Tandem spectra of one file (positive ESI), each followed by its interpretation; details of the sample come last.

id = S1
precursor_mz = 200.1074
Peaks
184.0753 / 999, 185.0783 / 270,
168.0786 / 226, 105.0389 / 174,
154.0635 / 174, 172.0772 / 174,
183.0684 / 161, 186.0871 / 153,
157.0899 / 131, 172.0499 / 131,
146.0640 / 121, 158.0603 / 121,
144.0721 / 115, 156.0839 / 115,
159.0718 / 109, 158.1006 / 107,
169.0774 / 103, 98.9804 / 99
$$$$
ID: Neutral losses: C2H4 to 172.0772, C3H6 to 158.0603. Ranked ion formulas (unconfirmed): C13H14NO+ (score 0.80, explains 31%). The first would be C13H13NO as [M+H]+. Under C13H14NO+: fragments: 184.0753 C12H10NO+, 172.0772 C11H10NO+, 158.0603 C10H8NO+. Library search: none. Eluted at 3.8 min.

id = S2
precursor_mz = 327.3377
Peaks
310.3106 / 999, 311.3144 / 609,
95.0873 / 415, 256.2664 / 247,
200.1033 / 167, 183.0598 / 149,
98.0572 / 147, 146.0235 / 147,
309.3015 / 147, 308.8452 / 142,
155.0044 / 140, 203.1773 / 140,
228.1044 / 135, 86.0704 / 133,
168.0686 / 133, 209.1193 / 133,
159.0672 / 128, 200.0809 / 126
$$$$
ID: C20H43N2O+; most likely C20H42N2O as [M+H]+. No structure assigned. Much of the strong signal is not assigned to this ion. Eluted at 6.8 min.

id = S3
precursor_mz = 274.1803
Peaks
175.0634 / 999, 274.1788 / 712 C17H24NO2+ precursor,
188.0710 / 456 C11H10NO2+, 146.0600 / 371 C9H8NO+,
147.0721 / 230, 159.0665 / 212,
172.0735 / 212, 186.0557 / 161,
203.0889 / 159, 130.0686 / 151,
119.0757 / 139, 160.0737 / 135,
92.0593 / 133, 187.0534 / 131,
189.0847 / 129, 231.0948 / 121,
175.0272 / 117, 91.0531 / 113 C7H7+
$$$$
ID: C17H24NO2+; most likely C17H23NO2 as [M+H]+. No structure assigned. Eluted at 9.2 min.

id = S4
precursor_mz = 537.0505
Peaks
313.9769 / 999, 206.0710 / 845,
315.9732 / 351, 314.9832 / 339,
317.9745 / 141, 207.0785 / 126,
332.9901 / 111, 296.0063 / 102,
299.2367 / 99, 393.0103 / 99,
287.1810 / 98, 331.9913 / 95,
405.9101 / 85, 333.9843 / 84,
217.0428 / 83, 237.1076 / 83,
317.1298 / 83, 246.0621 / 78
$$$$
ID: Ranked ion formulas (unconfirmed): C14H23N2O16P2+ (score 0.08, explains 89%). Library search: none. Eluted at 4.4 min.

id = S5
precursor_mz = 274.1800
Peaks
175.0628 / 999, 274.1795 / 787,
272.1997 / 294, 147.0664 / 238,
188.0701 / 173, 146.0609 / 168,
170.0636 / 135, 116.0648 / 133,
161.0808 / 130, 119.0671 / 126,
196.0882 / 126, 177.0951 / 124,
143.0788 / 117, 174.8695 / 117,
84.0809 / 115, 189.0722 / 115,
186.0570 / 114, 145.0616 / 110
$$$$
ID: C17H24NO2+; most likely C17H23NO2 as [M+H]+. No structure assigned. Eluted at 7.1 min.

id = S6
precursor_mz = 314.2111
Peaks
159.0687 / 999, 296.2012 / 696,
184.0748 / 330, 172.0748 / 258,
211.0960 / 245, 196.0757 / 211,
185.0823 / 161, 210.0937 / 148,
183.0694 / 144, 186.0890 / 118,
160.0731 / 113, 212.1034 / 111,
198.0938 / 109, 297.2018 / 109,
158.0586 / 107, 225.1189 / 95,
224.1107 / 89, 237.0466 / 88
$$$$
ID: Neutral losses: H2O to 296.2012. Ranked ion formulas (unconfirmed): C20H28NO2+ (score 0.94, explains 43%). The first would be C20H27NO2 as [M+H]+. Under C20H28NO2+: fragments: 296.2012 C20H26NO+, 184.0748 C12H10NO+, 172.0748 C11H10NO+. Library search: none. Eluted at 5.7 min.

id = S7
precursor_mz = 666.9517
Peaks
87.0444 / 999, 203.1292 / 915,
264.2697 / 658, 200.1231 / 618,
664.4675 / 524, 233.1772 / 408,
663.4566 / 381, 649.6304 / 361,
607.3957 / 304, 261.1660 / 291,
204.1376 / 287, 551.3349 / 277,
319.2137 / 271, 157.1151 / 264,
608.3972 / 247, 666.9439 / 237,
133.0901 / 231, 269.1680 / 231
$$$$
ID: Low-mass fragments fit 87.0444 C4H7O2+. No formula scored well. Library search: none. Eluted at 9.6 min.

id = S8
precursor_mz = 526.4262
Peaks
270.1851 / 999 C18H24NO+, 271.1897 / 364,
269.0606 / 143, 526.4212 / 125 C34H56NO3+ precursor,
336.3630 / 106 C23H46N+, 505.5002 / 106,
137.1267 / 104, 93.0751 / 101,
465.3731 / 98 C32H49O2+, 199.2270 / 96,
381.2701 / 94, 221.1126 / 91,
231.8727 / 91, 283.2632 / 91 C18H35O2+,
483.4225 / 91 C33H55O2+, 208.1346 / 90 C12H18NO2+,
523.4717 / 88, 250.2327 / 86
$$$$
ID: Tentative composition C34H56NO3+. Eluted at 10.8 min.

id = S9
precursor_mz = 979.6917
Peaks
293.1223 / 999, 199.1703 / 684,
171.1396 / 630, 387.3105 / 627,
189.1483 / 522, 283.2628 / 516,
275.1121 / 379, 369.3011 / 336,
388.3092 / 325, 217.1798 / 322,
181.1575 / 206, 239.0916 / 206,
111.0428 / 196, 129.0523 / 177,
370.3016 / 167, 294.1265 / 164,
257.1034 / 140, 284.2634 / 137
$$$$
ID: No formula scored well. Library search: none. Eluted at 7.6 min.

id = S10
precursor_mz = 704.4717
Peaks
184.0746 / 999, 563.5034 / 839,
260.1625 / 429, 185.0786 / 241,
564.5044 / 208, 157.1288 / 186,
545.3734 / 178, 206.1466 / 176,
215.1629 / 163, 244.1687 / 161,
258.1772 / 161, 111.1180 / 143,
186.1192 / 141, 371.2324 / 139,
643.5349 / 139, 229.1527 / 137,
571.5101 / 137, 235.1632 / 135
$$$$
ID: Low-mass fragments fit 111.1180 C8H15+. No formula scored well. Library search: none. Eluted at 10.5 min.

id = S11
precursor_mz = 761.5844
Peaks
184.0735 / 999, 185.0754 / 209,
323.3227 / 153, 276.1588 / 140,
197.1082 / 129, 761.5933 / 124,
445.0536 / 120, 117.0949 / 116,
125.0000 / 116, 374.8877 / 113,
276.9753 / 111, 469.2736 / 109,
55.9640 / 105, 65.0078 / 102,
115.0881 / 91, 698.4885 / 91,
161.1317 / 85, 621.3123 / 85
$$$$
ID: Likely the lipid PC 34:1 (C42H82NO8P, [M+H]+). The selected precursor is its M+1 isotope peak. Eluted at 12.0 min.

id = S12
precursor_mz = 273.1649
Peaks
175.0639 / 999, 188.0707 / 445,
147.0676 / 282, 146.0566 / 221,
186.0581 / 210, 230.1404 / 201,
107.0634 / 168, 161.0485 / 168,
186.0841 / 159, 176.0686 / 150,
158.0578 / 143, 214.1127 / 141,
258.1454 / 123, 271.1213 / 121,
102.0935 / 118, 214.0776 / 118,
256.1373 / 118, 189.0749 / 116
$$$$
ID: Neutral losses: NH3 to 256.1373. No formula scored well. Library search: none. Eluted at 11.8 min.

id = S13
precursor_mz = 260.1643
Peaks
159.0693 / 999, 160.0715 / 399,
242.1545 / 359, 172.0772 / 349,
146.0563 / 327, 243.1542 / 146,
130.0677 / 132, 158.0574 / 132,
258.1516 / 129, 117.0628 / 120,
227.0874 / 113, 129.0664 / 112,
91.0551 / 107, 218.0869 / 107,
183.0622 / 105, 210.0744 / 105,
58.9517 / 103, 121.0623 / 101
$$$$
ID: C16H22NO2+; most likely C16H21NO2 as [M+H]+. No structure assigned. Much of the strong signal is not assigned to this ion. Eluted at 3.9 min.

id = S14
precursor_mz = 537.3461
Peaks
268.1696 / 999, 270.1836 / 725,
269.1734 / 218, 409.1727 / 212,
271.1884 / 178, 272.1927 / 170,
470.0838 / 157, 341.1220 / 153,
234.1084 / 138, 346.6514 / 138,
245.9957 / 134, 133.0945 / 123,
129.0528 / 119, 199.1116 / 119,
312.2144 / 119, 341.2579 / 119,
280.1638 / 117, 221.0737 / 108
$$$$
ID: Tentative composition C34H46N2NaO2+. Another ion of the same compound would help confirm this. Eluted at 6.0 min.

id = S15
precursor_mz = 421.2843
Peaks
251.0831 / 999 C15H11N2O2+, 252.0831 / 374,
308.1521 / 126, 350.1966 / 124,
146.9832 / 90, 309.1770 / 87,
253.0900 / 83, 156.1024 / 80 C8H14NO2+,
238.0759 / 78, 351.2149 / 74,
265.0870 / 72, 261.0697 / 71,
419.2462 / 68, 239.0778 / 67,
309.1649 / 67, 252.1183 / 66,
308.8935 / 66, 221.0471 / 65
$$$$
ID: C27H37N2O2+; most likely C27H36N2O2 as [M+H]+. No structure assigned. Likely class: Anthracenes. Eluted at 10.3 min.
Chance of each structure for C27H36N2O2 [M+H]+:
- 1-(2-ethylhexylamino)-4-(pentylamino)anthracene-9,10-dione, CCCCCNc1ccc(NCC(CC)CCCC)c2c1C(=O)c1ccccc1C2=O, p=0.40
- CCCCC(CC)CNc1ccc(NCCC(C)C)c2c1C(=O)c1ccccc1C2=O, p=0.18
- other, p=0.42

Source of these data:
Organism listed for the study: Homo sapiens
Mass spectrometer: maXis
Preparation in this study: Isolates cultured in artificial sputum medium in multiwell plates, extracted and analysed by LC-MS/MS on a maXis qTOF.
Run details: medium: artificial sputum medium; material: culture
Data set: CF Strains ASM Media
MassIVE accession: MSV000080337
